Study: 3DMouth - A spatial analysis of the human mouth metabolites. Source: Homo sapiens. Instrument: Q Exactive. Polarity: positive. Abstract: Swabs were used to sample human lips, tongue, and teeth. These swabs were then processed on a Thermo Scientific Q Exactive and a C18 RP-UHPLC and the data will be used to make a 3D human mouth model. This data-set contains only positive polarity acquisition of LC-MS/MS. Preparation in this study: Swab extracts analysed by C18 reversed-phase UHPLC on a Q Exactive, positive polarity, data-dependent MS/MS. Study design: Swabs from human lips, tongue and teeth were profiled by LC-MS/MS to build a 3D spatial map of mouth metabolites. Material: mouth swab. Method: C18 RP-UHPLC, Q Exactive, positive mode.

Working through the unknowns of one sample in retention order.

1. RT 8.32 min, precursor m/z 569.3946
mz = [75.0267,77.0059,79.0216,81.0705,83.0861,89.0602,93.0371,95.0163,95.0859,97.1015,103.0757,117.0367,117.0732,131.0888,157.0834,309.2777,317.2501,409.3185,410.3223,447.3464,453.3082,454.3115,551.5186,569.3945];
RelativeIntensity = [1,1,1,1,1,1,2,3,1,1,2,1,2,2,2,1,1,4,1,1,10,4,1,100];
label = ["","","","C6H9+","C6H11+","","","","C7H11+","C7H13+","C5H11O2+","","","","C6H14NaO3+","","C21H33O2+","C25H42N2NaO+","","","C26H42N2NaO3+","","","precursor"]
Best ion formula, uncertain: C32H54N2NaO5+. Another ion of the same compound would help confirm this. Estimated probability 0.66.

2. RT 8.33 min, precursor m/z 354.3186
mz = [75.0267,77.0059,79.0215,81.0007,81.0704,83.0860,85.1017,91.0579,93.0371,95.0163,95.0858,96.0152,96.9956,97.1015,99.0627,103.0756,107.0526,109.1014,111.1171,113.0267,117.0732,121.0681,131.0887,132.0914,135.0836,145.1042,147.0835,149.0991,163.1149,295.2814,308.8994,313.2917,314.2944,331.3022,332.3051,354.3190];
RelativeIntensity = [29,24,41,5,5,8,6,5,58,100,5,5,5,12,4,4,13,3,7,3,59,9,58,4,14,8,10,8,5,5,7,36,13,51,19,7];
Fragments with one fitting formula: 111.1171 C8H15+, 97.1015 C7H13+, 85.1017 C6H13+, 83.0860 C6H11+.

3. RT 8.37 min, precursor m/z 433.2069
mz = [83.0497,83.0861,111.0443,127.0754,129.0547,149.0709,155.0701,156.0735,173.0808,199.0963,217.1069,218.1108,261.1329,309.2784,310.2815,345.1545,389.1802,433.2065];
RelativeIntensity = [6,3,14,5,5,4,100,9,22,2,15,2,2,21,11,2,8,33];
label = ["C5H7O+","","C6H7O2+","C7H11O2+","C6H9O3+","","","","C8H13O4+","","C10H17O5+","","","","","","C18H29O9+ loss of C2H4O","precursor"]
[M+H]+ of C20H32O10; best candidate, uncertain: 1,4,7,14,17,20-hexaoxacyclohexacosane-8,13,21,26-tetrone, O=C1CCCCC(=O)OCCOCCOC(=O)CCCCC(=O)OCCOCCO1. Class: Carboxylic acids and derivatives. Estimated probability 0.65.
Structure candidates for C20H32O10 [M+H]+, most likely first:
- 1,4,7,14,17,20-hexaoxacyclohexacosane-8,13,21,26-tetrone, O=C1CCCCC(=O)OCCOCCOC(=O)CCCCC(=O)OCCOCCO1, p=0.65
- not listed, p=0.35

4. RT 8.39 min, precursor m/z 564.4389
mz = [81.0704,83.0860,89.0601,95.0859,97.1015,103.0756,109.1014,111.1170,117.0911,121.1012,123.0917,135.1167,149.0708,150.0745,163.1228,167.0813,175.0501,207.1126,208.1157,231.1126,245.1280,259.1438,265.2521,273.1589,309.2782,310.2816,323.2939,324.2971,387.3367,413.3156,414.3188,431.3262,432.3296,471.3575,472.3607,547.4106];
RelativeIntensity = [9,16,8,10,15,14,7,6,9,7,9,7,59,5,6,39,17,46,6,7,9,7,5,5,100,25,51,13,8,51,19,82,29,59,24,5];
label = ["C6H9+","C6H11+","","C7H11+","C7H13+","C5H11O2+","C8H13+","C8H15+","C6H13O2+","C9H13+","C7H11N2+","C10H15+","C8H9N2O+","","C10H15N2+","C8H11N2O2+","C9H7N2O2+","C11H15N2O2+","","C13H15N2O2+","C14H17N2O2+","C15H19N2O2+","C18H33O+","C16H21N2O2+","","","C21H39O2+","","C25H43N2O+","","","C26H43N2O3+","","C29H47N2O3+ loss of C3H11NO2","","C32H55N2O5+ loss of NH3"]
Best ion formula, uncertain: C32H58N3O5+. Another ion of the same compound would help confirm this. Estimated probability 0.61.

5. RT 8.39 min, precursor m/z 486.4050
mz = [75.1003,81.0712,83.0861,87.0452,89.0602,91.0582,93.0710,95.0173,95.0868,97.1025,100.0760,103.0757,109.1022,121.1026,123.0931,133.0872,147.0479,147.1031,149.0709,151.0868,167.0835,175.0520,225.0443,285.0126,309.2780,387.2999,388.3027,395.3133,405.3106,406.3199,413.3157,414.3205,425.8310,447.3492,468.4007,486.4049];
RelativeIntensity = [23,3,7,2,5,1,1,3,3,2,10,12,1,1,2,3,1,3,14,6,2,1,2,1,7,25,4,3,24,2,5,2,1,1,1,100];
Fragments with one fitting formula: 95.0868 C7H11+, 89.0602 C4H9O2+, 87.0452 C4H7O2+, 83.0861 C6H11+. Possible markers: 89.0602 (polyethylene glycol unit).

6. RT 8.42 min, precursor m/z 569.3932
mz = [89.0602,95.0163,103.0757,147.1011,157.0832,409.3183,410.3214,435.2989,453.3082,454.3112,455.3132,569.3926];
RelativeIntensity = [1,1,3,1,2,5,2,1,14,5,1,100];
label = ["","","C5H11O2+","C7H15O3+","C6H14NaO3+","C25H42N2NaO+","","C26H40N2NaO2+","C26H42N2NaO3+","","","precursor"]
Best ion formula, uncertain: C32H54N2NaO5+. Another ion of the same compound would help confirm this. Estimated probability 0.83.

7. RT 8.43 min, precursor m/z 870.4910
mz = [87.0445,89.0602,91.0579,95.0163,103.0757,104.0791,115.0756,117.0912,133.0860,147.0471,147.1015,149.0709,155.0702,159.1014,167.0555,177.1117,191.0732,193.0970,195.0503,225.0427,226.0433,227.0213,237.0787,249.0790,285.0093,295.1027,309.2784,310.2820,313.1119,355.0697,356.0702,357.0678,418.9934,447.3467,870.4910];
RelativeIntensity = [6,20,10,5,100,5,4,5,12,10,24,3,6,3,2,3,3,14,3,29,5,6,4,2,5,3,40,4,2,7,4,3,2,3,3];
Fragments with one fitting formula: 89.0602 C4H9O2+, 87.0445 C4H7O2+. Possible markers: 89.0602 (polyethylene glycol unit).

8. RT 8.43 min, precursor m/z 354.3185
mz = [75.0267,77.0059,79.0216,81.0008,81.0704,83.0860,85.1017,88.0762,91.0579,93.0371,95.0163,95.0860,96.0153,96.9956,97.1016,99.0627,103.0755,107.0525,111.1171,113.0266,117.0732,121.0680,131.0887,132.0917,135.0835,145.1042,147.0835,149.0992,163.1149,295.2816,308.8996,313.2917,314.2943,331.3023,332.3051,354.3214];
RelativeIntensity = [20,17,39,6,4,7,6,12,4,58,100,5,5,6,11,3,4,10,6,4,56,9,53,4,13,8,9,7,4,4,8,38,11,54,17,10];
Fragments with one fitting formula: 111.1171 C8H15+, 97.1016 C7H13+, 88.0762 C4H10NO+, 85.1017 C6H13+, 83.0860 C6H11+.

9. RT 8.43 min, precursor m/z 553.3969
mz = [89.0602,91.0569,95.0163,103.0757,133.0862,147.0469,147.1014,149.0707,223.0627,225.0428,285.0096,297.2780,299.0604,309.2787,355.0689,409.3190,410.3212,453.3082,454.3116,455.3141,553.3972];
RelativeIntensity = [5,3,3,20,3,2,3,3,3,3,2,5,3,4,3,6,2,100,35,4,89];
label = ["","","","C5H11O2+","","","","","","","","C19H37O2+","","","","C25H42N2NaO+","","C26H42N2NaO3+","","","precursor"]
Likely formula C32H54N2O4 ([M+Na]+, ion C32H54N2NaO4+). Another ion of the same compound would help confirm this. Estimated probability 0.82.

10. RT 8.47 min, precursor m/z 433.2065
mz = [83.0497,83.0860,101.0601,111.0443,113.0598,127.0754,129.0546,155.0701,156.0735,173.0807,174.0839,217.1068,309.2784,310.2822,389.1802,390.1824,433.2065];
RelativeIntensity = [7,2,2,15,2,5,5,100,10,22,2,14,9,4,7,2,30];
label = ["C5H7O+","","","C6H7O2+","","C7H11O2+","C6H9O3+","","","C8H13O4+","","C10H17O5+","","","C18H29O9+ loss of C2H4O","","precursor"]
[M+H]+ of C20H32O10; best candidate, uncertain: 1,4,7,14,17,20-hexaoxacyclohexacosane-8,13,21,26-tetrone, O=C1CCCCC(=O)OCCOCCOC(=O)CCCCC(=O)OCCOCCO1. Class: Carboxylic acids and derivatives. Estimated probability 0.67.
Structure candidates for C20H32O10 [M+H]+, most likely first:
- 1,4,7,14,17,20-hexaoxacyclohexacosane-8,13,21,26-tetrone, O=C1CCCCC(=O)OCCOCCOC(=O)CCCCC(=O)OCCOCCO1, p=0.67
- not listed, p=0.33

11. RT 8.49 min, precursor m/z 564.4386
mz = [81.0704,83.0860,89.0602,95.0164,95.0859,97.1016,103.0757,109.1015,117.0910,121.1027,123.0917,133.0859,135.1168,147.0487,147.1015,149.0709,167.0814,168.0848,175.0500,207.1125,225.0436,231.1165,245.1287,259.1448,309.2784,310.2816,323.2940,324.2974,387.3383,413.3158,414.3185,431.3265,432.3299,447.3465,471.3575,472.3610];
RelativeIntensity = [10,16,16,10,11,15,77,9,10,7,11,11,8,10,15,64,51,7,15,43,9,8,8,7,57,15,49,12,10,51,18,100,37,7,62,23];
label = ["C6H9+","C6H11+","","","C7H11+","C7H13+","C5H11O2+","C8H13+","C6H13O2+","","C7H11N2+","","C10H15+","","C7H15O3+","C8H9N2O+","C8H11N2O2+","","C9H7N2O2+","C11H15N2O2+","","C18H15+","C14H17N2O2+","C15H19N2O2+","C20H37O2+","","C21H39O2+","","C25H43N2O+","","","C26H43N2O3+","","C28H47O4+","C29H47N2O3+ loss of C3H11NO2",""]
Best ion formula, uncertain: C32H58N3O5+. Another ion of the same compound would help confirm this. Estimated probability 0.66.

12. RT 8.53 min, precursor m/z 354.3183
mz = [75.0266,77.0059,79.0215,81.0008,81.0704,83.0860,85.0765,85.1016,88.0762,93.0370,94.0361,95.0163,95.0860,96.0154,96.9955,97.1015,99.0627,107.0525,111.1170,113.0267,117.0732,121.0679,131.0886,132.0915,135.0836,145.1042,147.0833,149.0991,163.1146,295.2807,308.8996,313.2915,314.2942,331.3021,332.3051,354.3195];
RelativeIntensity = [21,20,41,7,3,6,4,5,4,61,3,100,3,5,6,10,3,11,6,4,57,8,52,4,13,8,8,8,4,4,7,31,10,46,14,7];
Fragments with one fitting formula: 111.1170 C8H15+, 97.1015 C7H13+, 85.1016 C6H13+, 83.0860 C6H11+.

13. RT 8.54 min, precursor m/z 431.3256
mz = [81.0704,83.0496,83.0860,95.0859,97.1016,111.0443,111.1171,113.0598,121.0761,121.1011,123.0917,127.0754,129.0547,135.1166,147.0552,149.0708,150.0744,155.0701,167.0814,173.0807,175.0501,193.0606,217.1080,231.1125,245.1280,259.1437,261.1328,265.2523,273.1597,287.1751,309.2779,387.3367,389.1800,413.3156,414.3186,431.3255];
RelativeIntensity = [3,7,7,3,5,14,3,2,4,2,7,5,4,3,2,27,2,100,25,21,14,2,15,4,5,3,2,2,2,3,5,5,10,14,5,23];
Losses from the precursor: H2O to 413.3156. Ranked ion formulas (unconfirmed): C26H43N2O3+ (score 0.70, explains 80%). The first would be C26H42N2O3 as [M+H]+. Assuming C26H43N2O3+: assigned ions: 413.3156 C26H41N2O2+, 387.3367 C25H43N2O+, 309.2779 C20H37O2+, 245.1280 C14H17N2O2+, 231.1125 C13H15N2O2+, 175.0501 C9H7N2O2+, 167.0814 C8H11N2O2+, 149.0708 C8H9N2O+, 129.0547 C6H9O3+, 127.0754 C7H11O2+, 123.0917 C7H11N2+, 111.0443 C6H7O2+, 97.1016 C7H13+, 83.0860 C6H11+, 83.0496 C5H7O+.

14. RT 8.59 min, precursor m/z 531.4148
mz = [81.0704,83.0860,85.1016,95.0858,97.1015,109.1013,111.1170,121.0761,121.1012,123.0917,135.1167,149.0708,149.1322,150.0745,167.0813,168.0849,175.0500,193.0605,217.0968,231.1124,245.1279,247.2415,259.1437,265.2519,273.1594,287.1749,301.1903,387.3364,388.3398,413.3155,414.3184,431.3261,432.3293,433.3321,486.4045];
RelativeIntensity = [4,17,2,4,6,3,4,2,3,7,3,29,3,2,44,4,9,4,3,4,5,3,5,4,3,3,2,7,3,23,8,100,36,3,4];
label = ["","C6H11+","","C7H11+","C7H13+","","","","","C7H11N2+","","C8H9N2O+","","","C8H11N2O2+","","C9H7N2O2+","","","C13H15N2O2+","C14H17N2O2+","","C15H19N2O2+","","","","","C25H43N2O+","","C26H41N2O2+","","C26H43N2O3+","","",""]
Likely formula C32H54N2O4 ([M+H]+, ion C32H55N2O4+). Estimated probability 0.89.

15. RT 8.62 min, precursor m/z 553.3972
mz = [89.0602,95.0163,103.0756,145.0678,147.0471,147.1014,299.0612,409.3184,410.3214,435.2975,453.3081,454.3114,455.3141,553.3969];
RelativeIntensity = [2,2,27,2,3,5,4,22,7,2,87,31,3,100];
label = ["","","C5H11O2+","","","C7H15O3+","","C25H42N2NaO+","","","C26H42N2NaO3+","","","precursor"]
Likely formula C32H54N2O4 ([M+Na]+, ion C32H54N2NaO4+). Another ion of the same compound would help confirm this. Estimated probability 0.83.

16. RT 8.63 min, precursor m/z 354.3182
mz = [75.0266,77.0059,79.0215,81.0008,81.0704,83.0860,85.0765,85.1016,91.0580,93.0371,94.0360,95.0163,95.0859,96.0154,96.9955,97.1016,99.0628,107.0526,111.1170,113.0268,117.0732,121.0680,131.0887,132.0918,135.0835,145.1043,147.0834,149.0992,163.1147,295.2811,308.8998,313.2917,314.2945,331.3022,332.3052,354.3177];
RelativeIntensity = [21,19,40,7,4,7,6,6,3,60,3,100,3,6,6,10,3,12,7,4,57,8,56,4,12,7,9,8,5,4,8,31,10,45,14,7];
Fragments with one fitting formula: 111.1170 C8H15+, 97.1016 C7H13+, 85.1016 C6H13+, 85.0765 C4H9N2+, 83.0860 C6H11+.
